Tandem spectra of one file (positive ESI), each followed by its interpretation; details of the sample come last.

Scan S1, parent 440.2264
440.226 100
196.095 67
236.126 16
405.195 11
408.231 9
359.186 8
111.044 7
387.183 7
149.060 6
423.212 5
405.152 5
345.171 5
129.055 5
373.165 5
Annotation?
Tentative composition C22H34NO8+. A better scan would help confirm this. (p = 0.67). RT 408 s.
Assigned peaks: m/z 440.226 C22H34NO8+ (precursor) | m/z 373.165 C21H25O6+ | m/z 359.186 C21H27O5+ | m/z 345.171 C20H25O5+ | m/z 149.060 C9H9O2+ | m/z 129.055 C6H9O3+ | m/z 111.044 C6H7O2+

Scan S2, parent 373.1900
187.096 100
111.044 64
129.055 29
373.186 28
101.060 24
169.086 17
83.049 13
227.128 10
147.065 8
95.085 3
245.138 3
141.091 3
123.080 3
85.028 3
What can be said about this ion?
The ion at 187.096 would be the monomer if this is a proton-bound dimer. By mass alone: 147.065 C6H11O4+, 129.055 C6H9O3+, 111.044 C6H7O2+, 101.060 C5H9O2+, 83.049 C5H7O+. Ranked ion formulas (unconfirmed): C15H35O6P2+ (100% of fragment height). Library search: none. RT 408 s.

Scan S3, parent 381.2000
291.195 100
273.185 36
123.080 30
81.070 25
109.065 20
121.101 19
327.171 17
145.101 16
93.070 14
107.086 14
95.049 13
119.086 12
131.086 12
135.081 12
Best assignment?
By mass alone: 145.101 C11H13+, 135.081 C9H11O+, 131.086 C10H11+, 123.080 C8H11O+, 121.101 C9H13+, 119.086 C9H11+, 109.065 C7H9O+, 107.086 C8H11+, 95.049 C6H7O+, 93.070 C7H9+, 81.070 C6H9+. Formula: undetermined. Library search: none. RT 415 s.

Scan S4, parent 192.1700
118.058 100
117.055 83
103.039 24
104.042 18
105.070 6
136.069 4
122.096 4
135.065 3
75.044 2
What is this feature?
Formula: undetermined. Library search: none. RT 415 s.

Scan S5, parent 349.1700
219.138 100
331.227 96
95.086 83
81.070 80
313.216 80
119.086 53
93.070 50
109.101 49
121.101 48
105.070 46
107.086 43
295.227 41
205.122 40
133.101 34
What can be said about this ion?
By mass alone: 133.101 C10H13+, 121.101 C9H13+, 119.086 C9H11+, 109.101 C8H13+, 107.086 C8H11+, 105.070 C8H9+, 95.086 C7H11+, 93.070 C7H9+, 81.070 C6H9+. Formula: undetermined. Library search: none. RT 411 s.

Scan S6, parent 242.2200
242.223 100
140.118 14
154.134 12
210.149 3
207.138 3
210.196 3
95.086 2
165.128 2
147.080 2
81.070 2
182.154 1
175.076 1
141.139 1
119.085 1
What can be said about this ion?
Tentative composition C13H28N3O+. (p = 0.69). RT 410 s.
Assigned peaks: m/z 242.223 C13H28N3O+ (precursor) | m/z 210.196 C12H24N3+ | m/z 182.154 C11H20NO+ | m/z 154.134 C8H16N3+ | m/z 141.139 C8H17N2+ | m/z 140.118 C7H14N3+ | m/z 119.085 C9H11+ | m/z 95.086 C7H11+ | m/z 81.070 C6H9+

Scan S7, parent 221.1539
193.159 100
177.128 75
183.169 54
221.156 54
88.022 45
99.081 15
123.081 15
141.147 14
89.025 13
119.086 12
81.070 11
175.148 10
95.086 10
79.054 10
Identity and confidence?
Neutral losses: CO to 193.159, CH2O2 to 175.148. By mass alone: 123.081 C8H11O+, 119.086 C9H11+, 99.081 C6H11O+, 95.086 C7H11+, 81.070 C6H9+, 79.054 C6H7+. Formula: undetermined. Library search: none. RT 418 s.

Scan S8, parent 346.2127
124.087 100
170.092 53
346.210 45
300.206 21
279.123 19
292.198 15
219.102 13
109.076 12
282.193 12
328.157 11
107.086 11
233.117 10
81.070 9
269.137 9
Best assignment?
Likely formula C19H27N3O3 ([M+H]+, ion C19H28N3O3+). (p = 0.84). RT 403 s.
Assigned peaks: m/z 346.210 C19H28N3O3+ (precursor) | m/z 233.117 C14H17O3+ | m/z 219.102 C13H15O3+ | m/z 170.092 C7H12N3O2+ | m/z 124.087 C6H10N3+ | m/z 109.076 C6H9N2+ | m/z 107.086 C8H11+ | m/z 81.070 C6H9+

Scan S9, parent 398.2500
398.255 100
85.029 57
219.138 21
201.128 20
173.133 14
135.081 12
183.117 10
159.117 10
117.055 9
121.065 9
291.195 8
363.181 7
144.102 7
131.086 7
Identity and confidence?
By mass alone: 173.133 C13H17+, 159.117 C12H15+, 144.102 C7H14NO2+, 135.081 C9H11O+, 131.086 C10H11+, 121.065 C8H9O+, 117.055 C5H9O3+, 85.029 C4H5O2+. Formula: undetermined. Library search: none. RT 400 s.

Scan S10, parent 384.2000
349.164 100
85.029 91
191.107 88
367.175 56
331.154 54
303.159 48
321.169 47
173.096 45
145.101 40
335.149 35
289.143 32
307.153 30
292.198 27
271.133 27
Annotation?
By mass alone: 145.101 C11H13+, 85.029 C4H5O2+. Formula: undetermined. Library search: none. RT 397 s.

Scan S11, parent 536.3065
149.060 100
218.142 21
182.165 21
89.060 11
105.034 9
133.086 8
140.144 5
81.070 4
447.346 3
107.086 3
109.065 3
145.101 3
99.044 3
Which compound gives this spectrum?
Tentatively O=C(OCCOCCOCCOCCOCCOCCOCCOCCOCCO)c1ccccc1 (C25H42O11, [M+NH4]+). (p = 0.62). RT 420 s.
Ranked candidates for C25H42O11 [M+NH4]+: O=C(OCCOCCOCCOCCOCCOCCOCCOCCOCCO)c1ccccc1, p=62% | other, p=38%
Assigned peaks: m/z 149.060 C9H9O2+ | m/z 133.086 C6H13O3+ | m/z 105.034 C7H5O+ | m/z 89.060 C4H9O2+

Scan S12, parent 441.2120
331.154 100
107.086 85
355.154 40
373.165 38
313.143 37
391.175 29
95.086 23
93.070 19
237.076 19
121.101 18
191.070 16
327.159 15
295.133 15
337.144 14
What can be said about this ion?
Tentative composition C22H33O9+. Another ion of the same compound would help confirm this. (p = 0.81). RT 404 s.
Assigned peaks: m/z 391.175 C21H27O7+ | m/z 373.165 C21H25O6+ | m/z 355.154 C21H23O5+ | m/z 337.144 C21H21O4+ | m/z 331.154 C19H23O5+ | m/z 327.159 C20H23O4+ | m/z 313.143 C19H21O4+ | m/z 295.133 C19H19O3+ | m/z 237.076 C12H13O5+ | m/z 191.070 C11H11O3+ | m/z 121.101 C9H13+ | m/z 107.086 C8H11+ | m/z 95.086 C7H11+ | m/z 93.070 C7H9+

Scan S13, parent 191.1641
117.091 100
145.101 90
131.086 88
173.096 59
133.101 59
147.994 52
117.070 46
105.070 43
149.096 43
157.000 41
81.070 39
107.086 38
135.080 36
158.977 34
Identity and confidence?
Likely formula C10H22O3 ([M+H]+, ion C10H23O3+). Some main peaks are unassigned, so the spectrum may be mixed. RT 405 s.

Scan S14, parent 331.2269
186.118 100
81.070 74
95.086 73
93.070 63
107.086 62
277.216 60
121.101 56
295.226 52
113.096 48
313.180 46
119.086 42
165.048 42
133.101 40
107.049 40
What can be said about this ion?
Likely formula C21H30O3 ([M+H]+, ion C21H31O3+). (p = 0.85). RT 408 s.
Ranked candidates for C21H30O3 [M+H]+: Bezisterim, C#CC1(O)CCC2C3C(O)C=C4CC(O)CCC4(C)C3CCC21C, p=26% | 13-hydroxy-15-phenylpentadeca-9,11-dienoic acid, O=C(O)CCCCCCCC=CC=CC(O)CCc1ccccc1, p=12% | CCC=CC=COC=CC=CCC=CCC=CCCCC(=O)OC, p=3% | other, p=59%
Assigned peaks: m/z 277.216 C18H29O2+ | m/z 133.101 C10H13+ | m/z 121.101 C9H13+ | m/z 119.086 C9H11+ | m/z 113.096 C7H13O+ | m/z 107.086 C8H11+ | m/z 107.049 C7H7O+ | m/z 95.086 C7H11+ | m/z 93.070 C7H9+ | m/z 81.070 C6H9+

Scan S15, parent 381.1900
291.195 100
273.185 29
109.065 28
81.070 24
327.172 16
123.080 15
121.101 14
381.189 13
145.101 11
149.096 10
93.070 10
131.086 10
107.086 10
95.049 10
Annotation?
Likely formula C20H28O7 ([M+H]+, ion C20H29O7+). (p = 0.84). RT 401 s.
Assigned peaks: m/z 381.189 C20H29O7+ (precursor) | m/z 291.195 C18H27O3+ | m/z 273.185 C18H25O2+ | m/z 149.096 C10H13O+ | m/z 145.101 C11H13+ | m/z 131.086 C10H11+ | m/z 123.080 C8H11O+ | m/z 121.101 C9H13+ | m/z 109.065 C7H9O+ | m/z 107.086 C8H11+ | m/z 95.049 C6H7O+ | m/z 93.070 C7H9+ | m/z 81.070 C6H9+

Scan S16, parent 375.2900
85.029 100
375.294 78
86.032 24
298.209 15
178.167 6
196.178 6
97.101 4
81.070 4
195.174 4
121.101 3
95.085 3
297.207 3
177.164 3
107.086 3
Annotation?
By mass alone: 85.029 C4H5O2+. Ranked ion formulas (unconfirmed): C24H39O3+ (56% of fragment height). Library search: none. RT 404 s.

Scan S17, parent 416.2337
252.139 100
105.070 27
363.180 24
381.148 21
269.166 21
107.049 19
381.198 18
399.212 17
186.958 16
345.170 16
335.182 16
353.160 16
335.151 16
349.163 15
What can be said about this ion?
Tentative composition C26H30N3O2+. A better scan would help confirm this. RT 405 s.

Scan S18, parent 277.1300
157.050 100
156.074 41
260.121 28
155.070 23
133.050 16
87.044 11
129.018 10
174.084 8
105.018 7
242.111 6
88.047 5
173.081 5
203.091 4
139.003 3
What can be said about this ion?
[M+H]+ of C12H20O7; a weak lead is Triethyl citrate, CCOC(=O)CC(O)(CC(=O)OCC)C(=O)OCC or something close to it. (p = 0.60). RT 411 s.
Ranked candidates for C12H20O7 [M+H]+: Triethyl citrate, CCOC(=O)CC(O)(CC(=O)OCC)C(=O)OCC, p=20% | other, p=80%
Assigned peaks: m/z 203.091 C9H15O5+ | m/z 173.081 C8H13O4+ | m/z 157.050 C7H9O4+ | m/z 155.070 C8H11O3+ | m/z 133.050 C5H9O4+ | m/z 129.018 C5H5O4+ | m/z 105.018 C3H5O4+ | m/z 87.044 C4H7O2+

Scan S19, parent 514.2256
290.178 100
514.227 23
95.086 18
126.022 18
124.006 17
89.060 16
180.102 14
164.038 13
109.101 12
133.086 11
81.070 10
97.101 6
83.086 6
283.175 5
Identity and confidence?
Ranked ion formulas (unconfirmed): C28H36NO6S+ (93% of fragment height). If C28H36NO6S+: fragments: 290.178 C14H28NO3S+, 180.102 C10H14NO2+, 164.038 C5H10NO3S+, 126.022 C2H8NO3S+, 124.006 C2H6NO3S+, 109.101 C8H13+, 97.101 C7H13+, 95.086 C7H11+, 83.086 C6H11+, 81.070 C6H9+. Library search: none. RT 407 s.

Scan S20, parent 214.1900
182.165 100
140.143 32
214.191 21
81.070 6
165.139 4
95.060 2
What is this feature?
Likely formula C11H23N3O ([M+H]+, ion C11H24N3O+). (p = 0.75). RT 413 s.
Assigned peaks: m/z 214.191 C11H24N3O+ (precursor) | m/z 182.165 C10H20N3+ | m/z 140.143 C9H18N+ | m/z 81.070 C6H9+

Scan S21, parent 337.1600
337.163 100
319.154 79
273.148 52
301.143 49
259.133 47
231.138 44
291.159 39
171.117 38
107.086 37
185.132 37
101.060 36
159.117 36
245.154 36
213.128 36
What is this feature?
Probably not a sample metabolite as such: calcium adduct ion, CaC13H31NO4S+. (p = 0.57). RT 411 s.

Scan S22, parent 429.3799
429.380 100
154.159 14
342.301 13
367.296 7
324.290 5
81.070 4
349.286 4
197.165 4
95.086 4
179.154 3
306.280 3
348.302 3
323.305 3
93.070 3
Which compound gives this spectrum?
By mass alone: 154.159 C10H20N+, 95.086 C7H11+, 93.070 C7H9+, 81.070 C6H9+. Ranked ion formulas (unconfirmed): C23H49N4O3+ (81% of fragment height). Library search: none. RT 405 s.

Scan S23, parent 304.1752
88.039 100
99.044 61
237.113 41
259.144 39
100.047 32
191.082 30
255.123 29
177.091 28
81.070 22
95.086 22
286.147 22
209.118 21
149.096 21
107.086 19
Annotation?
Composition C14H26NO6+; not identified further. A better scan would help confirm this. (p = 0.94). RT 411 s.
Assigned peaks: m/z 255.123 C13H19O5+ | m/z 237.113 C13H17O4+ | m/z 209.118 C12H17O3+ | m/z 177.091 C11H13O2+ | m/z 149.096 C10H13O+ | m/z 107.086 C8H11+ | m/z 99.044 C5H7O2+ | m/z 95.086 C7H11+ | m/z 81.070 C6H9+

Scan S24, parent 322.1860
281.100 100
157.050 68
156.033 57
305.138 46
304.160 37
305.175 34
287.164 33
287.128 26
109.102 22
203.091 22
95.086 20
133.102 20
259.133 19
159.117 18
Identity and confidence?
Tentative composition C14H28NO7+. A better scan would help confirm this. RT 410 s.

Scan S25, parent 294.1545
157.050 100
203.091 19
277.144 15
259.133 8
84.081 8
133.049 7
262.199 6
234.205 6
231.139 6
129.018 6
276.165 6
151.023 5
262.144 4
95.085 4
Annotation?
Tentatively Triethyl citrate, CCOC(=O)CC(O)(CC(=O)OCC)C(=O)OCC (C12H20O7, [M+NH4]+). Class: Carboxylic acids and derivatives. (p = 0.58). RT 412 s.
Ranked candidates for C12H20O7 [M+NH4]+: Triethyl citrate, CCOC(=O)CC(O)(CC(=O)OCC)C(=O)OCC, p=58% | other, p=42%
Assigned peaks: m/z 203.091 C9H15O5+ | m/z 157.050 C7H9O4+ | m/z 151.023 C4H7O6+ | m/z 133.049 C5H9O4+ | m/z 129.018 C5H5O4+ | m/z 95.085 C7H11+

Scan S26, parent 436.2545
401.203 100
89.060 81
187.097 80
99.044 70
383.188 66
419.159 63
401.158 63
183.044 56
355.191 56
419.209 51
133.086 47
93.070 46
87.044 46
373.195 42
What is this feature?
By mass alone: 133.086 C6H13O3+, 99.044 C5H7O2+, 93.070 C7H9+, 89.060 C4H9O2+, 87.044 C4H7O2+. Possible markers: 133.086 (polyethylene glycol unit), 89.060 (polyethylene glycol unit). Formula: undetermined. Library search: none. RT 409 s.

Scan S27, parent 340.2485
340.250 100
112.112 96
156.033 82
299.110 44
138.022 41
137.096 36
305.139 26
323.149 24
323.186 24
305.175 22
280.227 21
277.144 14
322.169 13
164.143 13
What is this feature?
Tentative composition C19H34NO4+. Some main peaks are unassigned, so the spectrum may be mixed. RT 410 s.

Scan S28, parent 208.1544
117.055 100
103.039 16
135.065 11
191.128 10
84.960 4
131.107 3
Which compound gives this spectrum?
Likely formula C9H18O4 ([M+NH4]+, ion C9H22NO4+). Some main peaks are unassigned, so the spectrum may be mixed. RT 416 s.

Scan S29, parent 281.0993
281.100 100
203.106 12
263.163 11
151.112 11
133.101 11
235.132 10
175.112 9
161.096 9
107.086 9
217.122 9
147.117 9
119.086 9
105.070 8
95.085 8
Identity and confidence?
Likely formula C12H18O6 ([M+Na]+, ion C12H18NaO6+). A better scan would help confirm this. (p = 0.75). RT 413 s.
Assigned peaks: m/z 281.100 C12H18NaO6+ (precursor) | m/z 161.096 C11H13O+ | m/z 151.112 C10H15O+ | m/z 133.101 C10H13+ | m/z 119.086 C9H11+ | m/z 107.086 C8H11+ | m/z 105.070 C8H9+ | m/z 95.085 C7H11+

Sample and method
Source given for the study: environmental samples
MS platform: Q Exactive
Extract: solid-phase extraction (PPL)
Setting: coral reef, Moorea
Material: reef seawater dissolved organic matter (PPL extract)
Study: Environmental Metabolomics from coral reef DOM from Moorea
